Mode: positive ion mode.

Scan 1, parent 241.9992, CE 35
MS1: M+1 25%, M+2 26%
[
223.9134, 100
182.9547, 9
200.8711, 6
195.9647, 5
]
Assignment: Likely inorganic or metal-containing ion. Confidence 0.65. Eluted at 9.6 min.

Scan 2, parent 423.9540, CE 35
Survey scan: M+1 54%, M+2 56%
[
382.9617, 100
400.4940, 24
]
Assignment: Likely inorganic or metal-containing ion. This scan alone may not settle the call. Confidence 0.78. Eluted at 9.6 min.

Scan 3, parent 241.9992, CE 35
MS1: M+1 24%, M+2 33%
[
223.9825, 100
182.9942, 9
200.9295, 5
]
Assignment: Likely inorganic or metal-containing ion. Confidence 0.65. Eluted at 9.7 min.

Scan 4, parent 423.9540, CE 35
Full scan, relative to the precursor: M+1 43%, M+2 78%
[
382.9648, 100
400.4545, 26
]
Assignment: Likely inorganic or metal-containing ion. This scan alone may not settle the call. Confidence 0.78. Eluted at 9.7 min.

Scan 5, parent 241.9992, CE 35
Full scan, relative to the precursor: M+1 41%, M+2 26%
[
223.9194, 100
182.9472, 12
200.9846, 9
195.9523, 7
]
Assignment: Likely inorganic or metal-containing ion. Confidence 0.65. Eluted at 9.7 min.

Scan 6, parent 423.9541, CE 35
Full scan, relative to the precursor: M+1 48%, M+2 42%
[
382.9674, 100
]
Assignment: Likely inorganic or metal-containing ion. This scan alone may not settle the call. Confidence 0.78. Eluted at 9.7 min.

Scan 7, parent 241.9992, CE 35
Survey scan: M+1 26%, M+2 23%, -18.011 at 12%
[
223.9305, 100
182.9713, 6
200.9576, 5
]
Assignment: Likely inorganic or metal-containing ion. Confidence 0.65. Eluted at 9.7 min.

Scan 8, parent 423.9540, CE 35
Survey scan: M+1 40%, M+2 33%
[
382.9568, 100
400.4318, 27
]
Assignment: Likely inorganic or metal-containing ion. This scan alone may not settle the call. Confidence 0.78. Eluted at 9.7 min.

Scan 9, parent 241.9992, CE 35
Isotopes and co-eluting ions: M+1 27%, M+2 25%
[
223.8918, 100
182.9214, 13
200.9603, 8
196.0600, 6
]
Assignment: Likely inorganic or metal-containing ion. Confidence 0.65. Eluted at 9.7 min.

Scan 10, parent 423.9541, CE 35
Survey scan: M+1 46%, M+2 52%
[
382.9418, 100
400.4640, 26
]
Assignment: Likely inorganic or metal-containing ion. This scan alone may not settle the call. Confidence 0.78. Eluted at 9.7 min.

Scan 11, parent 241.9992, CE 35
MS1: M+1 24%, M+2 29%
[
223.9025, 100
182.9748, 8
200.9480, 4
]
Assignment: Likely inorganic or metal-containing ion. This scan alone may not settle the call. Confidence 0.78. Eluted at 9.8 min.

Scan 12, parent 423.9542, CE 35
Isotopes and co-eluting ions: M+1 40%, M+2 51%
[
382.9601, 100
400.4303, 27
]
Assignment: Likely inorganic or metal-containing ion. This scan alone may not settle the call. Confidence 0.78. Eluted at 9.8 min.

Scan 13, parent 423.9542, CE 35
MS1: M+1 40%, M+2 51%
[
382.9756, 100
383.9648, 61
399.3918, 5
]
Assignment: Likely inorganic or metal-containing ion. Confidence 0.65. Eluted at 9.8 min.

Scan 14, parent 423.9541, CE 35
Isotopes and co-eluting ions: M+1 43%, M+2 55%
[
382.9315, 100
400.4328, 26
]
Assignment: Likely inorganic or metal-containing ion. This scan alone may not settle the call. Confidence 0.78. Eluted at 9.8 min.

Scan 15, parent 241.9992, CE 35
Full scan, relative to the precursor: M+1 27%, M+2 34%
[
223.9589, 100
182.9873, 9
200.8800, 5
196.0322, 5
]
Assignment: Likely inorganic or metal-containing ion. This scan alone may not settle the call. Confidence 0.78. Eluted at 9.8 min.

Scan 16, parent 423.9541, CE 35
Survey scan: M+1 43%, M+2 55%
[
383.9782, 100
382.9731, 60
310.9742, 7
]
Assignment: Likely inorganic or metal-containing ion. Confidence 0.65. Eluted at 9.8 min.

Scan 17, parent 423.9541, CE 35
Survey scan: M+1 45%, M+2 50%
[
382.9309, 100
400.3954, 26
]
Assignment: Likely inorganic or metal-containing ion. Confidence 0.65. Eluted at 9.8 min.

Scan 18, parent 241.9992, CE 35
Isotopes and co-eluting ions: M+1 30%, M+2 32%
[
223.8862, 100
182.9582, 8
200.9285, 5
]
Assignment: Likely inorganic or metal-containing ion. Confidence 0.65. Eluted at 9.8 min.

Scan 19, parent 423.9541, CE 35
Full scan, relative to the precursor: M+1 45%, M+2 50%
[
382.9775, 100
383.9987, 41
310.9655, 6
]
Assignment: Likely inorganic or metal-containing ion. Confidence 0.65. Eluted at 9.8 min.

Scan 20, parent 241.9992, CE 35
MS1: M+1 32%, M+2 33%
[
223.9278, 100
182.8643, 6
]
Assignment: Likely inorganic or metal-containing ion. Confidence 0.65. Eluted at 9.8 min.

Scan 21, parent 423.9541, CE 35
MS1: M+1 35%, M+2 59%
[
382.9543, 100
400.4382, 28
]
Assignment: Likely inorganic or metal-containing ion. This scan alone may not settle the call. Confidence 0.78. Eluted at 9.8 min.

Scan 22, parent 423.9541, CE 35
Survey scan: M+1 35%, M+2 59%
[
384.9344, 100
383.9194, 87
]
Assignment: Likely inorganic or metal-containing ion. Confidence 0.65. Eluted at 9.8 min.

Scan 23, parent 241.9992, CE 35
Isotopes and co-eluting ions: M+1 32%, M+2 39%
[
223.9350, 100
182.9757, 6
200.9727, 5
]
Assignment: Likely inorganic or metal-containing ion. Confidence 0.65. Eluted at 9.9 min.

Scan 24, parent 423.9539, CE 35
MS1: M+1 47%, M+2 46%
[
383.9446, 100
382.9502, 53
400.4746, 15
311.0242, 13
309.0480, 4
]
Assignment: Likely inorganic or metal-containing ion. This scan alone may not settle the call. Confidence 0.78. Eluted at 9.9 min.

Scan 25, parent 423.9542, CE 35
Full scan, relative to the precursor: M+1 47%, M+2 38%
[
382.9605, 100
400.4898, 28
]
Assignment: Likely inorganic or metal-containing ion. This scan alone may not settle the call. Confidence 0.78. Eluted at 9.9 min.

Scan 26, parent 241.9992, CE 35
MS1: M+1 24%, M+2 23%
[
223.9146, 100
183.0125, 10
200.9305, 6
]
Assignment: Likely inorganic or metal-containing ion. Confidence 0.65. Eluted at 9.9 min.

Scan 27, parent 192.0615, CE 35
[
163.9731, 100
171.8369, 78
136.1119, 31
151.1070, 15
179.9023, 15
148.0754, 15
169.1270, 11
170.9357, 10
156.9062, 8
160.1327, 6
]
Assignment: No annotation. Eluted at 9.9 min.

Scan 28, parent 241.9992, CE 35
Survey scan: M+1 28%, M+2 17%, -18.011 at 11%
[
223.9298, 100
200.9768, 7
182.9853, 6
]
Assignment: Likely inorganic or metal-containing ion. This scan alone may not settle the call. Confidence 0.78. Eluted at 9.9 min.

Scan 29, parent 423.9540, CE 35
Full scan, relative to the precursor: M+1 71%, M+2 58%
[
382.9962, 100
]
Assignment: Likely inorganic or metal-containing ion. This scan alone may not settle the call. Confidence 0.78. Eluted at 9.9 min.

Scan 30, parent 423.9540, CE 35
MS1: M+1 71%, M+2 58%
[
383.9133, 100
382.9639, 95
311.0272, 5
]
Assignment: Likely inorganic or metal-containing ion. Confidence 0.65. Eluted at 9.9 min.

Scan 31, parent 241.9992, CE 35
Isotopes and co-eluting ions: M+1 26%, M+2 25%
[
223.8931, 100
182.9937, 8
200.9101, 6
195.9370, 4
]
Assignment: Likely inorganic or metal-containing ion. This scan alone may not settle the call. Confidence 0.78. Eluted at 9.9 min.

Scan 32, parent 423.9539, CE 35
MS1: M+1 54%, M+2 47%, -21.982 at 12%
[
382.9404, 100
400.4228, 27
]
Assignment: Likely inorganic or metal-containing ion. This scan alone may not settle the call. Confidence 0.78. Eluted at 9.9 min.

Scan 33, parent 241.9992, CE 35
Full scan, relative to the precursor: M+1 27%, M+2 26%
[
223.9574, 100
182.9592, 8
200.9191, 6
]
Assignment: Likely inorganic or metal-containing ion. Confidence 0.65. Eluted at 9.9 min.

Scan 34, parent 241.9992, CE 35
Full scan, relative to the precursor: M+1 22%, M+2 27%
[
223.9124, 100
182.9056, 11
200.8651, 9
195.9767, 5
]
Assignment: Likely inorganic or metal-containing ion. This scan alone may not settle the call. Confidence 0.78. Eluted at 10.0 min.

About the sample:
Listed for the study as a whole: Petroselinum crispum, blank sample
Mass spectrometer: LTQ-FT (Thermo Fisher Scientific)
This injection: treatment: cultivation shelf grown; organism: Petroselinum crispum; tissue: root; cultivar: Paramount
Project: LC-MS analysis of parsley
